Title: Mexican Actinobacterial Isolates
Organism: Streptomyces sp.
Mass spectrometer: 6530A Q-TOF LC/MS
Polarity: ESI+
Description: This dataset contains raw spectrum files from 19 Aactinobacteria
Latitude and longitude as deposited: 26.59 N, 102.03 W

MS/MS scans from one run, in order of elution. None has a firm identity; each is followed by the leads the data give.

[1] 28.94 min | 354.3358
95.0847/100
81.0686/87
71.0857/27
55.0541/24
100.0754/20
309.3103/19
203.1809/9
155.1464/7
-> Ion formula probably C22H44NO2+. This scan alone may not settle the call.
Fragment ions: 100.0754 = C5H10NO+ | 95.0847 = C7H11+ | 81.0686 = C6H9+ | 71.0857 = C5H11+ | 55.0541 = C4H7+

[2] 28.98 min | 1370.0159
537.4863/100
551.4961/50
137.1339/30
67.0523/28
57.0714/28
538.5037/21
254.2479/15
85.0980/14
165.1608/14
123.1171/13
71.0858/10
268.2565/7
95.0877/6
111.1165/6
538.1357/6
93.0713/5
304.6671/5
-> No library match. No confident formula. Small ions: 137.1339 C10H17+, 123.1171 C9H15+, 111.1165 C8H15+, 93.0713 C7H9+, 71.0858 C5H11+, 57.0714 C4H9+.

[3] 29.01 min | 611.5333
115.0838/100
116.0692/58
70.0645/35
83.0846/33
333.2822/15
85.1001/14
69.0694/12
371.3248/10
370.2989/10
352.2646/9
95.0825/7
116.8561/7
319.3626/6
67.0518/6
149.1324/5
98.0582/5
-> C36H71N2O5+; most likely C36H70N2O5 as [M+H]+. No structure assigned. This scan alone may not settle the call.
Fragment ions: 371.3248 = C21H43N2O3+ | 370.2989 = C21H40NO4+ | 333.2822 = C22H37O2+ | 149.1324 = C11H17+ | 116.0692 = C5H10NO2+ | 98.0582 = C5H8NO+ | 85.1001 = C6H13+ | 83.0846 = C6H11+ | 70.0645 = C4H8N+ | 69.0694 = C5H9+

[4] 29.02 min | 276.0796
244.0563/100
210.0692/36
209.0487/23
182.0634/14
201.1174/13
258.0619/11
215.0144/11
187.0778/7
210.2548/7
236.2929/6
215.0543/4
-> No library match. Formula candidates: C13H14N3O2S+, score 0.67. If right, neutral C13H13N3O2S, [M+H]+. If C13H14N3O2S+: peaks explained: 244.0563 C12H10N3OS+, 210.0692 C9H12N3OS+, 182.0634 C9H12NOS+.

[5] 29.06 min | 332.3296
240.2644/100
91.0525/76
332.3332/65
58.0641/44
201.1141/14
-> [M]+ of C23H42N; a weak lead is Benzyl-dimethyl-tetradecylammonium, CCCCCCCCCCCCCC[N+](C)(C)Cc1ccccc1 or something close to it.
Fragment ions: 332.3332 = precursor | 91.0525 = C7H7+ | 58.0641 = C3H8N+
Chance of each structure for C23H42N [M]+: Benzyl-dimethyl-tetradecylammonium, CCCCCCCCCCCCCC[N+](C)(C)Cc1ccccc1, p=0.69 | something else, p=0.31

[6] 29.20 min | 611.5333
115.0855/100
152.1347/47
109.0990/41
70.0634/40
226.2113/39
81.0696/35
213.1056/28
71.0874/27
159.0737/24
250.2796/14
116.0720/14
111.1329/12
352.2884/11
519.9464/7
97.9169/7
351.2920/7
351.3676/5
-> Ion formula probably C36H71N2O5+. Some main peaks are unassigned, so the spectrum may be mixed.

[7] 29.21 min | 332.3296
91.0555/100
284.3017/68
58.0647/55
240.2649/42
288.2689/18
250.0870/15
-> [M]+ of C23H42N; a weak lead is Benzyl-dimethyl-tetradecylammonium, CCCCCCCCCCCCCC[N+](C)(C)Cc1ccccc1 or something close to it.
Fragment ions: 288.2689 = C20H34N+ | 91.0555 = C7H7+ | 58.0647 = C3H8N+
Chance of each structure for C23H42N [M]+: Benzyl-dimethyl-tetradecylammonium, CCCCCCCCCCCCCC[N+](C)(C)Cc1ccccc1, p=0.66 | something else, p=0.34

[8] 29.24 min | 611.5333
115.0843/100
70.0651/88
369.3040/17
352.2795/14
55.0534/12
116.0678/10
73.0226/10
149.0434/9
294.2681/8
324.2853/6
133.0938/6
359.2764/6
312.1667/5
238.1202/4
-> Ion formula probably C36H71N2O5+.

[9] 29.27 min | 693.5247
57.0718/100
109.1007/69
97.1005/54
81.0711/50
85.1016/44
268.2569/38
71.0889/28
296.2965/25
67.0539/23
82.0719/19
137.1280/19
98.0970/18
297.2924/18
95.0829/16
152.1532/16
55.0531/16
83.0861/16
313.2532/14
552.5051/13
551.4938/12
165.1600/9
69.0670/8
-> Ion formula probably C37H75NO8P+. What was isolated is the M+1 isotope of that ion.

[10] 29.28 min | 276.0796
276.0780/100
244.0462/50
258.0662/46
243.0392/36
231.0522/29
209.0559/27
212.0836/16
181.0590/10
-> Ion formula C13H14N3O2S+; adduct and structure open. This scan alone may not settle the call.

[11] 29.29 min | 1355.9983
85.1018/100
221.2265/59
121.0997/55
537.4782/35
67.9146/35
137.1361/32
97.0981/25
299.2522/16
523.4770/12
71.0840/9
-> Likely the lipid PE 31:0 (C36H72NO8P, [2M+H]+). This ion alone may not settle the call.
Fragment ions: 221.2265 = C16H29+ | 121.0997 = C9H13+ | 85.1018 = C6H13+ | 71.0840 = C5H11+

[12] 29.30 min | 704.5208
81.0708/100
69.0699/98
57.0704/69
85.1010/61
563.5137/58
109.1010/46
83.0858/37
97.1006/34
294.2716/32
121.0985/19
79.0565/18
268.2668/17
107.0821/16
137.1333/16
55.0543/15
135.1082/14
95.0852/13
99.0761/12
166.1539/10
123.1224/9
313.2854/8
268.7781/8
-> Ion formula probably C38H75NO8P+.
Fragment ions: 563.5137 = C33H72O4P+ | 313.2854 = C23H37+ | 137.1333 = C10H17+ | 109.1010 = C8H13+ | 97.1006 = C7H13+ | 95.0852 = C7H11+ | 85.1010 = C6H13+ | 83.0858 = C6H11+ | 81.0708 = C6H9+ | 69.0699 = C5H9+ | 57.0704 = C4H9+ | 55.0543 = C4H7+

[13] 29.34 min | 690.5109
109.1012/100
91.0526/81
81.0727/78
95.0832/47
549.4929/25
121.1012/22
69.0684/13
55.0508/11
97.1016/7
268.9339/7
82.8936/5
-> Ion formula C37H73NO8P+; adduct and structure open. This scan alone may not settle the call.
Fragment ions: 549.4929 = C35H65O4+ | 121.1012 = C9H13+ | 109.1012 = C8H13+ | 97.1016 = C7H13+ | 91.0526 = C7H7+ | 69.0684 = C5H9+

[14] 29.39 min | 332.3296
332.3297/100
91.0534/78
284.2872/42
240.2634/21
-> [M]+ of C23H42N; a weak lead is Benzyl-dimethyl-tetradecylammonium, CCCCCCCCCCCCCC[N+](C)(C)Cc1ccccc1 or something close to it.
Fragment ions: 332.3297 = precursor | 91.0534 = C7H7+
Chance of each structure: Benzyl-dimethyl-tetradecylammonium, CCCCCCCCCCCCCC[N+](C)(C)Cc1ccccc1 as [M]+, p=0.32 | Piptamine(antibiotic), CCCCCCCCCCCCCCCN(C)Cc1ccccc1 as [M+H]+, p=0.05 | something else, p=0.63

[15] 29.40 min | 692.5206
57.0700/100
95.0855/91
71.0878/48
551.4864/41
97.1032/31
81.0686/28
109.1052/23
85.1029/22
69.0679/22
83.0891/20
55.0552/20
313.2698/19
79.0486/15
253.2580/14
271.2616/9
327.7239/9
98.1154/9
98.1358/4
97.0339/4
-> Likely the lipid PE 32:0 (C37H74NO8P, [M+H]+). This scan alone may not settle the call.
Fragment ions: 313.2698 = C19H37O3+ | 271.2616 = C17H35O2+ | 95.0855 = C7H11+ | 85.1029 = C6H13+ | 81.0686 = C6H9+ | 69.0679 = C5H9+ | 57.0700 = C4H9+ | 55.0552 = C4H7+

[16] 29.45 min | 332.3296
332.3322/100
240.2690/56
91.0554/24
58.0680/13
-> [M]+ of C23H42N; a weak lead is Benzyl-dimethyl-tetradecylammonium, CCCCCCCCCCCCCC[N+](C)(C)Cc1ccccc1 or something close to it.
Fragment ions: 332.3322 = precursor | 240.2690 = C16H34N+ | 91.0554 = C7H7+
Chance of each structure for C23H42N [M]+: Benzyl-dimethyl-tetradecylammonium, CCCCCCCCCCCCCC[N+](C)(C)Cc1ccccc1, p=0.69 | something else, p=0.31

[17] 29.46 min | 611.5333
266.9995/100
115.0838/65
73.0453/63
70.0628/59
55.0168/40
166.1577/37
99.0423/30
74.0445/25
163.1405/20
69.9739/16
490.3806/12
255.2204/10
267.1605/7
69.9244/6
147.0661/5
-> Ion formula C36H71N2O5+; adduct and structure open. This scan alone may not settle the call.

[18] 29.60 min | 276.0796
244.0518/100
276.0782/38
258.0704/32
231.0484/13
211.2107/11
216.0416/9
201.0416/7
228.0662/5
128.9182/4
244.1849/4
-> C13H14N3O2S+; most likely C13H13N3O2S as [M+H]+. No structure assigned. This scan alone may not settle the call.
Fragment ions: 276.0782 = precursor | 258.0704 = C13H12N3OS+ | 244.0518 = C12H10N3OS+
Chance of each structure for C13H13N3O2S [M+H]+: Collismycin A, COc1cc(-c2ccccn2)nc(C=NO)c1SC, p=0.28 | something else, p=0.72

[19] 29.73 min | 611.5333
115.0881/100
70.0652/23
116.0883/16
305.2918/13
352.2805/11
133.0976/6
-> [M+H]+ of C36H70N2O5; probably NAOrn 15:0/16:0, CCCCCCCCCCCCCCC(=O)OC(CCCCCCCC)CCCCCCC(=O)NC(CCCN)C(=O)O or a near isomer.
Fragment ions: 352.2805 = C21H38NO3+ | 305.2918 = C20H37N2+ | 133.0976 = C5H13N2O2+ | 115.0881 = C5H11N2O+ | 70.0652 = C4H8N+

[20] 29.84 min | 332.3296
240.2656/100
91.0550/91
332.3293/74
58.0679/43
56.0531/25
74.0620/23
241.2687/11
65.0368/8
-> [M]+ of C23H42N; a weak lead is Benzyl-dimethyl-tetradecylammonium, CCCCCCCCCCCCCC[N+](C)(C)Cc1ccccc1 or something close to it.
Fragment ions: 332.3293 = precursor | 240.2656 = C16H34N+ | 91.0550 = C7H7+ | 65.0368 = C5H5+
Chance of each structure for C23H42N [M]+: Benzyl-dimethyl-tetradecylammonium, CCCCCCCCCCCCCC[N+](C)(C)Cc1ccccc1, p=0.68 | something else, p=0.32

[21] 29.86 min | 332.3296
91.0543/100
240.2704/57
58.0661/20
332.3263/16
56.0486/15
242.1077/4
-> [M]+ of C23H42N; a weak lead is Benzyl-dimethyl-tetradecylammonium, CCCCCCCCCCCCCC[N+](C)(C)Cc1ccccc1 or something close to it.
Fragment ions: 240.2704 = C16H34N+ | 91.0543 = C7H7+ | 58.0661 = C3H8N+ | 56.0486 = C3H6N+
Chance of each structure for C23H42N [M]+: Benzyl-dimethyl-tetradecylammonium, CCCCCCCCCCCCCC[N+](C)(C)Cc1ccccc1, p=0.69 | something else, p=0.31

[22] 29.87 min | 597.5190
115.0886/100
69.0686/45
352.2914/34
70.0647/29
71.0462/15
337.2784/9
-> Ion formula probably C35H69N2O5+. Some main peaks are unassigned, so the spectrum may be mixed.
